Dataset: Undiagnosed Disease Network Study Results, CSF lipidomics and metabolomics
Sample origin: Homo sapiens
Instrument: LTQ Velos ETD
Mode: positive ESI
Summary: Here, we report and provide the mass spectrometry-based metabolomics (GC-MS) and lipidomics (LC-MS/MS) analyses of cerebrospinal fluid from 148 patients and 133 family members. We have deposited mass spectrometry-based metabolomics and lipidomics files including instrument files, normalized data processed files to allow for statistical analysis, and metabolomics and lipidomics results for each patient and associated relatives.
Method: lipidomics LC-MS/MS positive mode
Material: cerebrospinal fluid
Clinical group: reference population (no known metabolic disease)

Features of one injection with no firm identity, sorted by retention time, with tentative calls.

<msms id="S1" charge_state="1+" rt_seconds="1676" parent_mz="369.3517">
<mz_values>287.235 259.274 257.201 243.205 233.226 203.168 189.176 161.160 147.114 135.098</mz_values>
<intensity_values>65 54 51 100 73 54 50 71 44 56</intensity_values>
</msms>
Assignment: Best ion formula, uncertain: C27H45+. A better scan would help confirm this. Much of the strong signal is not assigned to this ion.

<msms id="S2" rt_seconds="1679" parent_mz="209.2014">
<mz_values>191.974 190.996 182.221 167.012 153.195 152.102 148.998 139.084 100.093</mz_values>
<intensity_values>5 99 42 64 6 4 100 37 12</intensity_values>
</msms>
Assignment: The ion is C13H25N2+. A better scan would help confirm this. Much of the strong signal is not assigned to this ion.

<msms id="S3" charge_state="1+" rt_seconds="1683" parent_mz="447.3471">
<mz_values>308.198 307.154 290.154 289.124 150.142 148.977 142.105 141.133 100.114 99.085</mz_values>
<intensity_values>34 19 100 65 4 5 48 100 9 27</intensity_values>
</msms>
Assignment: Best ion formula, uncertain: C28H47O4+. A better scan would help confirm this. Much of the strong signal is not assigned to this ion.

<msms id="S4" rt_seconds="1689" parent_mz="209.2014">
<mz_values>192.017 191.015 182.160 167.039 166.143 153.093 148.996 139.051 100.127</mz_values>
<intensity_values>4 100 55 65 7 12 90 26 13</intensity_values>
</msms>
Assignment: The ion is C13H25N2+. A better scan would help confirm this. Much of the strong signal is not assigned to this ion.

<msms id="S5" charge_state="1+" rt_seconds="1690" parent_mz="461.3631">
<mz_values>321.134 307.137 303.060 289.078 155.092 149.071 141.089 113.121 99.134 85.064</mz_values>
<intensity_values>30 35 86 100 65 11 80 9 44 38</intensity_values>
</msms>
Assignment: Best ion formula, uncertain: C29H49O4+. This ion alone may not settle the call. Much of the strong signal is not assigned to this ion.

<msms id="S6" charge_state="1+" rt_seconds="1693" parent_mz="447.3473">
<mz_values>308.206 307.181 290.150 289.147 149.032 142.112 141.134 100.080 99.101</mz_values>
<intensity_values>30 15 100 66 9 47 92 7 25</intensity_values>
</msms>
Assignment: Best ion formula, uncertain: C28H47O4+. A better scan would help confirm this. Much of the strong signal is not assigned to this ion.

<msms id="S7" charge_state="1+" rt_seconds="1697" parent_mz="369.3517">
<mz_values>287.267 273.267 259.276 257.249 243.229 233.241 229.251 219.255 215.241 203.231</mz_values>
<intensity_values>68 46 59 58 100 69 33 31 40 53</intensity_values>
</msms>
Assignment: The ion is C27H45+. A better scan would help confirm this. Much of the strong signal is not assigned to this ion.

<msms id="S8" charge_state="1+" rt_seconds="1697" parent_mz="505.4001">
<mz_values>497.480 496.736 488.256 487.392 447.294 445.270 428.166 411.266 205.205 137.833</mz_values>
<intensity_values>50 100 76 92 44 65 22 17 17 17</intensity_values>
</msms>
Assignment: Best ion formula, uncertain: C30H53N2O4+. A better scan would help confirm this.

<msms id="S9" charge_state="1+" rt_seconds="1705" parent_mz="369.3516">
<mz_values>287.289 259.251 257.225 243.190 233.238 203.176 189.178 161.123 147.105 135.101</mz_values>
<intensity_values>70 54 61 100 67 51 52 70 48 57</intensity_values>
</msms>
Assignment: Best ion formula, uncertain: C27H45+. A better scan would help confirm this. Much of the strong signal is not assigned to this ion.

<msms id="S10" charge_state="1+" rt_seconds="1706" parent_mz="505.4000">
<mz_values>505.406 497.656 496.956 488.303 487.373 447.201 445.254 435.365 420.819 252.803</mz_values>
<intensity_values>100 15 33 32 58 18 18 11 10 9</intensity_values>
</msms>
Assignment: Best ion formula, uncertain: C30H53N2O4+. A better scan would help confirm this. Much of the strong signal is not assigned to this ion.

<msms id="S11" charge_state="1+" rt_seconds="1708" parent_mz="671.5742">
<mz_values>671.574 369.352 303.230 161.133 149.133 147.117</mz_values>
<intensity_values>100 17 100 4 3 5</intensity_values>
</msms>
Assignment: A weak lead: CE 18:2, C45H76O2, [M+Na]+.
Peak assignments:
- 147.117 C11H15+
- 161.133 C12H17+
- 671.574 C45H76NaO2+ precursor

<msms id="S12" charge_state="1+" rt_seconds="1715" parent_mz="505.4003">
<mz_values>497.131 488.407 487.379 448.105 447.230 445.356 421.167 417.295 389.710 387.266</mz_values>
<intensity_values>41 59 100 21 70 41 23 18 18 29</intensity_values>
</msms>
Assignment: Best ion formula, uncertain: C30H53N2O4+. A better scan would help confirm this. Much of the strong signal is not assigned to this ion.

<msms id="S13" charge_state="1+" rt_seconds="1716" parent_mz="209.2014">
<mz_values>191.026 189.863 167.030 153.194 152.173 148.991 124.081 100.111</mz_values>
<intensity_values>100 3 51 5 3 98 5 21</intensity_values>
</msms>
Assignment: The ion is C13H25N2+. A better scan would help confirm this. Much of the strong signal is not assigned to this ion.

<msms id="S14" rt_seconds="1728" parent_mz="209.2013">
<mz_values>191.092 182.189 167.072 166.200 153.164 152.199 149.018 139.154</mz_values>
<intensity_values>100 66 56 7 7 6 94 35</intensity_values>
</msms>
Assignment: The ion is C13H25N2+. A better scan would help confirm this. Much of the strong signal is not assigned to this ion.

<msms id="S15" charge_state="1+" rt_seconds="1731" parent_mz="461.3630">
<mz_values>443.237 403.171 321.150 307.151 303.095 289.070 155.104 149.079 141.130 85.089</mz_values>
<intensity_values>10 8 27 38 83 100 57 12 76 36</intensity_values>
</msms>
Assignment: Best ion formula, uncertain: C29H49O4+. This ion alone may not settle the call. Much of the strong signal is not assigned to this ion.

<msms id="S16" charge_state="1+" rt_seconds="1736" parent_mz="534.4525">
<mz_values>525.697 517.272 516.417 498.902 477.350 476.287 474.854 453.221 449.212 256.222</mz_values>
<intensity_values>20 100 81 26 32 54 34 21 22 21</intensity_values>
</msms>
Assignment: Best ion formula, uncertain: C33H60NO4+. A better scan would help confirm this.

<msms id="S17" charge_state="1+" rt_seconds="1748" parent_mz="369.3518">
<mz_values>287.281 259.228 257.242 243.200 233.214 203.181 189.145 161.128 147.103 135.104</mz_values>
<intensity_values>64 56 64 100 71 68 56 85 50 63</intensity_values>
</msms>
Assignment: The ion is C27H45+. A better scan would help confirm this. Much of the strong signal is not assigned to this ion.

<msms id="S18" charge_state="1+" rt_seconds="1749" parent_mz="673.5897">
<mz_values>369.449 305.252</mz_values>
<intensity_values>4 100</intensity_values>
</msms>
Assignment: The ion is C45H78NaO2+. A better scan would help confirm this. Much of the strong signal is not assigned to this ion.

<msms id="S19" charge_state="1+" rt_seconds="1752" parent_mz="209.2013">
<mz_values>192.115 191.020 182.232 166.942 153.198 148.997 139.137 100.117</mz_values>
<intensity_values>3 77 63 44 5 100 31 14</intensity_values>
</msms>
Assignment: The ion is C13H25N2+. A better scan would help confirm this. Much of the strong signal is not assigned to this ion.

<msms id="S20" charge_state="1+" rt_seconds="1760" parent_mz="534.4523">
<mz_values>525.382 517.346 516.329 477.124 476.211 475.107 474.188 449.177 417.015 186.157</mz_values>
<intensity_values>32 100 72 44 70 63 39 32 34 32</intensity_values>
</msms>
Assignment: Best ion formula, uncertain: C33H60NO4+. A better scan would help confirm this. Much of the strong signal is not assigned to this ion.

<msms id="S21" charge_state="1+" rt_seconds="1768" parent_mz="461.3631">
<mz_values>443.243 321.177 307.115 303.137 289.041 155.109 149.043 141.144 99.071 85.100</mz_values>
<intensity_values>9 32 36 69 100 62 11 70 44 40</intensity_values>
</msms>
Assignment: Best ion formula, uncertain: C29H49O4+. A better scan would help confirm this. Much of the strong signal is not assigned to this ion.

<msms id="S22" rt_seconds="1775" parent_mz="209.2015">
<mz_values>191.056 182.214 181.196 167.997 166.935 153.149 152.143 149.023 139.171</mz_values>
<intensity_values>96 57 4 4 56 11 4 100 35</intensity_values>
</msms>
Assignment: The ion is C13H25N2+. A better scan would help confirm this. Much of the strong signal is not assigned to this ion.

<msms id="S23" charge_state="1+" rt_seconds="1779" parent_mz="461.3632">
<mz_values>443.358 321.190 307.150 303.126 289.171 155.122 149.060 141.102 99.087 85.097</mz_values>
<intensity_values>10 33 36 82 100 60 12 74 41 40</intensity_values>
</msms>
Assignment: Best ion formula, uncertain: C29H49O4+. A better scan would help confirm this. Much of the strong signal is not assigned to this ion.

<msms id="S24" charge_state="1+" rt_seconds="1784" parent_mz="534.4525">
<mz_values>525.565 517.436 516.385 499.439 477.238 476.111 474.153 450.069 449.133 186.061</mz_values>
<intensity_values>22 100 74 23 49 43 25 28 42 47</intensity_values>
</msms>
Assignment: Best ion formula, uncertain: C33H60NO4+. A better scan would help confirm this.

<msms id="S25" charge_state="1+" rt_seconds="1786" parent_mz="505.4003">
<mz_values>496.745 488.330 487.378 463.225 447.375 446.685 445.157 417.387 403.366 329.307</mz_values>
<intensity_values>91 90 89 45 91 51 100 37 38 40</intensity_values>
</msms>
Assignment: Best ion formula, uncertain: C30H53N2O4+. A better scan would help confirm this.

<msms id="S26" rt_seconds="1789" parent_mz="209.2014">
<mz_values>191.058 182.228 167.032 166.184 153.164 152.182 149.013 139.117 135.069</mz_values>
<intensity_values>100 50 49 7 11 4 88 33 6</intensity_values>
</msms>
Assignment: The ion is C13H25N2+. A better scan would help confirm this. Much of the strong signal is not assigned to this ion.

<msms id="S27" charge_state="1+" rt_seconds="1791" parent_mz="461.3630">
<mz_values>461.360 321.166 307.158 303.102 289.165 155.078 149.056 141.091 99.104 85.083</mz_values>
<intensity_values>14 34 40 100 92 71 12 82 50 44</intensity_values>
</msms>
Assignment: Best ion formula, uncertain: C29H49O4+. This ion alone may not settle the call. Much of the strong signal is not assigned to this ion.

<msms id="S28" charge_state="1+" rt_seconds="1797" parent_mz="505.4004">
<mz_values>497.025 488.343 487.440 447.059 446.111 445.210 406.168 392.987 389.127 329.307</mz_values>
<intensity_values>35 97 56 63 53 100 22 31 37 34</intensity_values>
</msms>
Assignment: Best ion formula, uncertain: C30H53N2O4+. A better scan would help confirm this.

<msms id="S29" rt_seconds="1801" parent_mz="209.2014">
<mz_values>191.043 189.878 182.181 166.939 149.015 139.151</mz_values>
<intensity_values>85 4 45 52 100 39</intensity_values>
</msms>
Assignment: Reads as siloxane background ion. A better scan would help confirm this.

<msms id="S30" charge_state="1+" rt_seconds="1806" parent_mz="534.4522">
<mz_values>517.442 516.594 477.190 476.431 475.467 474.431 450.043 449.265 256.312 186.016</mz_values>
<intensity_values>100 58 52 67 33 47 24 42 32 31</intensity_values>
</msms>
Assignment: Best ion formula, uncertain: C33H60NO4+. A better scan would help confirm this.

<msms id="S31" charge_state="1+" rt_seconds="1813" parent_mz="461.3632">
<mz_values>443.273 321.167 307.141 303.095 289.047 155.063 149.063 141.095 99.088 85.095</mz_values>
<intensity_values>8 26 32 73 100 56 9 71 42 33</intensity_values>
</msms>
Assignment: Best ion formula, uncertain: C29H49O4+. This ion alone may not settle the call. Much of the strong signal is not assigned to this ion.

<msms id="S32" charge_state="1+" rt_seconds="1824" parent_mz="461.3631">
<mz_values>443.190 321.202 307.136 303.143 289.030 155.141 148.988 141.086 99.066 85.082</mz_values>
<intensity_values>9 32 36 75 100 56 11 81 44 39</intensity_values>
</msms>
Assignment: Best ion formula, uncertain: C29H49O4+. This ion alone may not settle the call. Much of the strong signal is not assigned to this ion.

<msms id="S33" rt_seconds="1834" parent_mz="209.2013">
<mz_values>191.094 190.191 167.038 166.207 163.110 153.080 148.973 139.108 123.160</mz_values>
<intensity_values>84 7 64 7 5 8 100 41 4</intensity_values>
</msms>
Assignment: The ion is C13H25N2+. A better scan would help confirm this. Much of the strong signal is not assigned to this ion.

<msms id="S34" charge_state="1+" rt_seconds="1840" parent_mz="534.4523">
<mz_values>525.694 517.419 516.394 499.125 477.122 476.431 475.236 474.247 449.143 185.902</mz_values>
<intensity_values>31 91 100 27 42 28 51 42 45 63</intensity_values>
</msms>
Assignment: Best ion formula, uncertain: C33H60NO4+. A better scan would help confirm this.
